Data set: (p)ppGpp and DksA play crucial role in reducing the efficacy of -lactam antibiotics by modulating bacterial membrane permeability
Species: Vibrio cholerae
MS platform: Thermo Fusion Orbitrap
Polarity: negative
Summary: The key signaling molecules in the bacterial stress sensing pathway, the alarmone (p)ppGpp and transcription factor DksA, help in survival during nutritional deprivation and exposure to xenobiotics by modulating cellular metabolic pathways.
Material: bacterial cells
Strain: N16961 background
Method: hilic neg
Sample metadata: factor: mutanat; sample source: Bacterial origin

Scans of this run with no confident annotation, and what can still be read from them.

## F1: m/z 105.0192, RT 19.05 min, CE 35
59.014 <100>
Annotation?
Mass differences fit CH2O2 to 59.014. Ion formula C3H5O4-; adduct and structure open. This scan alone may not settle the call.

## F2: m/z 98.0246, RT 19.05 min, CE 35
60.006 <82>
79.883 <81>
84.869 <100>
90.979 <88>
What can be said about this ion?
Best ion formula, uncertain: C4H4NO2-. May be an in-source fragment. Some main peaks are unassigned, so the spectrum may be mixed.

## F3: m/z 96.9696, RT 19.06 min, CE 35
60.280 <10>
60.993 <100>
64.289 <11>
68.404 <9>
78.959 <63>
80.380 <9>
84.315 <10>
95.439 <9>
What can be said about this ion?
Mass differences fit H2O to 78.959, HCl to 60.993. CH2ClO3-; most likely CH3ClO3 as [M-H]-. No structure assigned. This scan alone may not settle the call.
Structure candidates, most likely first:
chloromethanetriol, OC(O)(O)Cl as [M-H]- 0.28
Carbonic acid, O=C(O)O as [M+Cl]- 0.14
something else 0.58
